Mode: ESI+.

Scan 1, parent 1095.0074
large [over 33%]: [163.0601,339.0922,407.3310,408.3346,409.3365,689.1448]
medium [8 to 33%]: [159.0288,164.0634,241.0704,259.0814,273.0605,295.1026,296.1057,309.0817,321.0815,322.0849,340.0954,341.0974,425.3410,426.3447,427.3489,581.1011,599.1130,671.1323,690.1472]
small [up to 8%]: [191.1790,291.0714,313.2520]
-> Low-mass fragments fit 163.0601 C6H11O5+, 159.0288 C6H7O5+. Often a marker: 163.0601 (hexose oxonium); isomers are possible. Observed at 6.4 min.

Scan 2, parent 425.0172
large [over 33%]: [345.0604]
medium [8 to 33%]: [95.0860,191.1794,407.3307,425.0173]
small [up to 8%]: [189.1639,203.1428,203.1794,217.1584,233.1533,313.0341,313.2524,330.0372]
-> Precursor loses SO3 to 345.0604. Low-mass fragments fit 95.0860 C7H11+. Observed at 6.5 min.

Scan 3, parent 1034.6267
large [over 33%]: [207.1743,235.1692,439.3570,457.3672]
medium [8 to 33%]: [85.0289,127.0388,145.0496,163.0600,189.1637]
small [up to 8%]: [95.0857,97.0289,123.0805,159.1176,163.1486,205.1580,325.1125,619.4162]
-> Low-mass fragments fit 163.0600 C6H11O5+, 145.0496 C6H9O4+, 85.0289 C4H5O2+. Observed at 6.7 min.

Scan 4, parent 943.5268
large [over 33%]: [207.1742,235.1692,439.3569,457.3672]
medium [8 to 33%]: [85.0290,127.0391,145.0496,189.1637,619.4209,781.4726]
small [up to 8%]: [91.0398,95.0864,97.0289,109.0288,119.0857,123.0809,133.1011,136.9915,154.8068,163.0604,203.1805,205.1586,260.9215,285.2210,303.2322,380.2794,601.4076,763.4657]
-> Precursor loses C6H10O5 to 781.4726, C12H20O10 to 619.4209. Assigned ions: 457.3672 C30H49O3+, 439.3569 C30H47O2+, 235.1692 C15H23O2+, 207.1742 C14H23O+. C48H79O18+; most likely C48H78O18 as [M+H]+. No structure assigned. Likely class: Prenol lipids. Confidence 0.74. Observed at 6.7 min.

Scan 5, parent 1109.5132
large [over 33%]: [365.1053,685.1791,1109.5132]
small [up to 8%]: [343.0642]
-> Tentatively CC1(C)CCC2=C(C1)C1=CCC3C4(C)CCC(OC5OC(C(=O)O)C(O)C(OC6OC(CO)C(O)C(O)C6OC6OC(CO)C(O)C(O)C6O)C5OC5OC(CO)C(O)C(O)C5O)C(C)(C)C4CCC3(C)C1(C)CC2=O or a related isomer (C53H82O23, [M+Na]+). This ion alone may not settle the call. Confidence 0.52. Observed at 6.9 min.

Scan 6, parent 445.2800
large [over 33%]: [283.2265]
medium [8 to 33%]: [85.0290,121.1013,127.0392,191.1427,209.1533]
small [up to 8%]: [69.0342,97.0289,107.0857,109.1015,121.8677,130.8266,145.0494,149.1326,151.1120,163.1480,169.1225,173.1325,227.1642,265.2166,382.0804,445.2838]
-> Precursor loses C6H10O5 to 283.2265. Tentative composition C23H41O8+. Confidence 0.80. Observed at 7.0 min.

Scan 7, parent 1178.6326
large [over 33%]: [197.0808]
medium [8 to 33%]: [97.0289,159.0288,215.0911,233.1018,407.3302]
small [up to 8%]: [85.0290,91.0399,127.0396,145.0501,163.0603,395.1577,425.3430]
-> Tentatively CC1OC(OC2C(OC(=O)C34CCC(C)(C)CC3C3=CCC5C6(C)CCC(OC7OC(CO)C(O)C(O)C7O)C(C)(C)C6CCC5(C)C3(C)CC4)OCC(O)C2O)C(O)C(O)C1OC1OCC(O)C(OC2OCC(O)C(O)C2O)C1O or a related isomer (C57H92O24, [M+NH4]+). Likely class: Prenol lipids. Confidence 0.51. Observed at 7.3 min.

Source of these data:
Organism or sample type: Neolitsea sericea
Mass spectrometer: Orbitrap Fusion
Study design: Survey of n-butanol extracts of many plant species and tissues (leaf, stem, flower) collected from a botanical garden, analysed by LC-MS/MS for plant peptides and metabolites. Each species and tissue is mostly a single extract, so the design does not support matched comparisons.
Setting: botanical garden, adult live plants
Material: leaf
Data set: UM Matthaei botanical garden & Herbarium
Tags: Plant peptides
MassIVE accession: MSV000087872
